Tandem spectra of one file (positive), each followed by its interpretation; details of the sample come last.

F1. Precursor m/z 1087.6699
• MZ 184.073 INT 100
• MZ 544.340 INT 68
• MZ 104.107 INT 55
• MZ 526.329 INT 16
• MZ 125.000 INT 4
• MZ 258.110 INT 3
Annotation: Peaks explained: 184.073 C5H15NO4P+, 104.107 C5H14NO+. Ion formula probably C56H101N2O14P2+. Estimated probability 0.59. Eluted at 6.8 min.

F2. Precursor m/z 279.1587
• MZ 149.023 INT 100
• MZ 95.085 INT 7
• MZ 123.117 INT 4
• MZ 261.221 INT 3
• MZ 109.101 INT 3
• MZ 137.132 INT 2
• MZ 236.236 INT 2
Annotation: Fragment formulas: 149.023 C8H5O3+, 95.085 C7H11+. Tentatively Dibutyl phthalate, CCCCOC(=O)c1ccccc1C(=O)OCCCC or a related isomer (C16H22O4, [M+H]+). Class: Benzene and substituted derivatives. Estimated probability 0.51. Eluted at 6.3 min.
Chance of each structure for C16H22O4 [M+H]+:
  Dibutyl phthalate, CCCCOC(=O)c1ccccc1C(=O)OCCCC: 0.51
  Diisobutyl phthalate, CC(C)COC(=O)c1ccccc1C(=O)OCC(C)C: 0.07
  MEHP, CCCCC(CC)COC(=O)c1ccccc1C(=O)O: 0.05
  not listed: 0.37

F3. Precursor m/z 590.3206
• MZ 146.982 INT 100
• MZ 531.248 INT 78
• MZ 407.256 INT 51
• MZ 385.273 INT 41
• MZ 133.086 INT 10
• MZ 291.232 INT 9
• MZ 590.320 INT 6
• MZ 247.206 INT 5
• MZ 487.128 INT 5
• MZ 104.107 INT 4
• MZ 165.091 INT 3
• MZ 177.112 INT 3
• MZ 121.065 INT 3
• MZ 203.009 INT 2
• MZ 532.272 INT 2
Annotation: Neutral losses: C3H9N to 531.248. Fragment formulas: 531.248 C27H41NaO7P+, 385.273 C25H37O3+, 291.232 C19H31O2+, 247.206 C17H27O+, 146.982 C2H5NaO4P+. Probably LPC 22:6, C30H50NO7P, as [M+Na]+. Estimated probability 0.76. Eluted at 6.5 min.

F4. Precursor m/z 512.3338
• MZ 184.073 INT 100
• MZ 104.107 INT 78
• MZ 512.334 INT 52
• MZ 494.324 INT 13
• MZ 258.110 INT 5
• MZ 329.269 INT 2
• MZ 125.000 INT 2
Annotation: Neutral losses: H2O to 494.324. Main product ions: 184.073 C5H15NO4P+, 104.107 C5H14NO+. Tentatively the lipid LPC 16:0;O (C24H50NO8P, [M+H]+). Estimated probability 0.99. Eluted at 6.7 min.

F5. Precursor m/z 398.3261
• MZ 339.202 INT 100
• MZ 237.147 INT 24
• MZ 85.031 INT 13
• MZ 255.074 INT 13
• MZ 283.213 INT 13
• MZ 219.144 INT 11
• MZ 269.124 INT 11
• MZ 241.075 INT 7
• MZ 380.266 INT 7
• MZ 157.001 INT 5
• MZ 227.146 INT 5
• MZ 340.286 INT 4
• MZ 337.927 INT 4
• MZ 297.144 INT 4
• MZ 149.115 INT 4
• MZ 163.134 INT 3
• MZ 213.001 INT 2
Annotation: Ion formula probably C23H44NO4+. Some main peaks are unassigned, so the spectrum may be mixed. Eluted at 6.4 min.

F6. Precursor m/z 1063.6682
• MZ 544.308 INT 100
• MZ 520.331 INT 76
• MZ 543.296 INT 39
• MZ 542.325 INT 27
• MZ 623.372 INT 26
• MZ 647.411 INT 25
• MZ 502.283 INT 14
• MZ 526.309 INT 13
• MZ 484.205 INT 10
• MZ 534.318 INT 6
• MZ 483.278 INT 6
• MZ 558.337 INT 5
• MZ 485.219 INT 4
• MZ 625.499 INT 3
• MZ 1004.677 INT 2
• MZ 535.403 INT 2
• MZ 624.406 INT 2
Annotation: Fragments: 647.411 C35H60NaO9+, 623.372 C39H52NaO5+, 483.278 C22H43O11+. Ion formula probably C60H96NaO14+. Some main peaks are unassigned, so the spectrum may be mixed. Eluted at 6.9 min.

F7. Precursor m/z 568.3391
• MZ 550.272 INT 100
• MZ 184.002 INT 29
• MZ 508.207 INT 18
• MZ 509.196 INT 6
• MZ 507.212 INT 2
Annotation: Ion formula C30H51NO7P+; adduct and structure open. A better scan would help confirm this. Some main peaks are unassigned, so the spectrum may be mixed. Eluted at 6.6 min.

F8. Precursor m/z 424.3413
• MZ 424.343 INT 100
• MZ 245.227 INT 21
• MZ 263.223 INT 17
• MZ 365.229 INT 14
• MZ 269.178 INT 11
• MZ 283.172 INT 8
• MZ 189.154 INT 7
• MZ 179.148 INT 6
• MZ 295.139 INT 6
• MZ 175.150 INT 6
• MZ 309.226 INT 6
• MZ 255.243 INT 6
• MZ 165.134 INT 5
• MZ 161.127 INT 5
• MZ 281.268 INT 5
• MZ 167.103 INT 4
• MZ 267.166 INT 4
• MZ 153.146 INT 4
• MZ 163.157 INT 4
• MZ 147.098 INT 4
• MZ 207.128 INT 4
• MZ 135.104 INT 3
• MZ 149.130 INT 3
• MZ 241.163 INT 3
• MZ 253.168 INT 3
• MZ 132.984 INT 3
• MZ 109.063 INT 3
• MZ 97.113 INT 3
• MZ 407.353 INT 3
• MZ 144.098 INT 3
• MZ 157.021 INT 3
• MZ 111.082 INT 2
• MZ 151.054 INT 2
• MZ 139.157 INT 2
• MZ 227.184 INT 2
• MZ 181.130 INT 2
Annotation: Ion formula probably C25H46NO4+. Eluted at 6.7 min.

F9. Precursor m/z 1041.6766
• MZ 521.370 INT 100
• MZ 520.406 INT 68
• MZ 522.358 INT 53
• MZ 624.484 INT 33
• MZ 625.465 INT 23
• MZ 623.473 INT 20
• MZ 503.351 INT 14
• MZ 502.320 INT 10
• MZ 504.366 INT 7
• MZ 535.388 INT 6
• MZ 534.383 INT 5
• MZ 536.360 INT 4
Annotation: Ion formula probably C52H101N2O14P2+. What was isolated is the M+2 isotope of that ion. Eluted at 6.9 min.

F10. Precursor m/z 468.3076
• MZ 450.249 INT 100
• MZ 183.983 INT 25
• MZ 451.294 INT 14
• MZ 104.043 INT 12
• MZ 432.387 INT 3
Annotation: Ion formula probably C22H47NO7P+. A better scan would help confirm this. Some main peaks are unassigned, so the spectrum may be mixed. Eluted at 6.5 min.

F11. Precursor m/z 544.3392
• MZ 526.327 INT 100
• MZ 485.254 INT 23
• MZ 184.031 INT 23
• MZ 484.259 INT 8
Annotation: Ion formula C28H51NO7P+; adduct and structure open. A better scan would help confirm this. Eluted at 7.0 min.

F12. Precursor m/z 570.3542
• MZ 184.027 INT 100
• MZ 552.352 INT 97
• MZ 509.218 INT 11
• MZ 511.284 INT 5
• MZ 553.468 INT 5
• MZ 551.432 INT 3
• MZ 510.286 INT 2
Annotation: Ion formula C30H53NO7P+; adduct and structure open. A better scan would help confirm this. Eluted at 6.8 min.

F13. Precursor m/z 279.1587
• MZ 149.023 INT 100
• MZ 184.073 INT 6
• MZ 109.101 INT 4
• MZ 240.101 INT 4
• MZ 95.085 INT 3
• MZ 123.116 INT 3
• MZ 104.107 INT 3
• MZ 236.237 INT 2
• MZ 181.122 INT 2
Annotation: Tentatively Dibutyl phthalate, CCCCOC(=O)c1ccccc1C(=O)OCCCC or a related isomer (C16H22O4, [M+H]+). Class: Benzene and substituted derivatives. Estimated probability 0.51. Eluted at 7.0 min.
Chance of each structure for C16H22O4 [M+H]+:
  Dibutyl phthalate, CCCCOC(=O)c1ccccc1C(=O)OCCCC: 0.51
  Diisobutyl phthalate, CC(C)COC(=O)c1ccccc1C(=O)OCC(C)C: 0.07
  MEHP, CCCCC(CC)COC(=O)c1ccccc1C(=O)O: 0.05
  not listed: 0.37

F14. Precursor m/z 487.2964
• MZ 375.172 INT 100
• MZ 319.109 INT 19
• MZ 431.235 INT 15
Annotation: Neutral losses: C4H8 to 431.235. Fragments: 431.235 C25H36O4P+, 375.172 C21H28O4P+, 319.109 C17H20O4P+. Tentatively CC(C)(C)c1cc2c(c(C(C)(C)C)c1)OP(=O)(O)Oc1c(cc(C(C)(C)C)cc1C(C)(C)C)C2 (C29H43O4P, [M+H]+). Class: Organic phosphoric acids and derivatives. Estimated probability 0.54. Eluted at 6.1 min.
Chance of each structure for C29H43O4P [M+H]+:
  CC(C)(C)c1cc2c(c(C(C)(C)C)c1)OP(=O)(O)Oc1c(cc(C(C)(C)C)cc1C(C)(C)C)C2: 0.54
  CC(C)(C)c1ccc2c(C(C)(C)C)c1Cc1c(C(C)(C)C)ccc(c1C(C)(C)C)OP(=O)(O)O2: 0.04
  COP1(=O)Oc2c(cc(C(C)(C)C)cc2C(C)(C)C)-c2cc(C(C)(C)C)cc(C(C)(C)C)c2O1: 0.04
  CC(C)(C)c1cc2c(c(C(C)(C)C)c1)Cc1c(cc(C(C)(C)C)cc1C(C)(C)C)OP(=O)(O)O2: 0.04
  not listed: 0.34

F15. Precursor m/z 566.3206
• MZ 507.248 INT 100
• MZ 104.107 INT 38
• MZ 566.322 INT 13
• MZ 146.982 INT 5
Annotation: Neutral losses: C3H9N to 507.248. Peaks explained: 507.248 C25H41NaO7P+, 146.982 C2H5NaO4P+, 104.107 C5H14NO+. Probably LPC 20:4, C28H50NO7P, as [M+Na]+. Estimated probability 0.89. Eluted at 6.8 min.

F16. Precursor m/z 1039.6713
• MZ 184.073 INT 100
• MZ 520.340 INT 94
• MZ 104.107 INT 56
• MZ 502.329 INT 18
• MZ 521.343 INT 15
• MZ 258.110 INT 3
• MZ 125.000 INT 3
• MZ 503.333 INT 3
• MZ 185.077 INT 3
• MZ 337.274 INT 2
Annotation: Assigned ions: 184.073 C5H15NO4P+, 104.107 C5H14NO+. Ion formula probably C52H101N2O14P2+. Class: Glycerophospholipids. Estimated probability 0.84. Eluted at 6.9 min.

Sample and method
Acquired on: LTQ Velos ETD
Study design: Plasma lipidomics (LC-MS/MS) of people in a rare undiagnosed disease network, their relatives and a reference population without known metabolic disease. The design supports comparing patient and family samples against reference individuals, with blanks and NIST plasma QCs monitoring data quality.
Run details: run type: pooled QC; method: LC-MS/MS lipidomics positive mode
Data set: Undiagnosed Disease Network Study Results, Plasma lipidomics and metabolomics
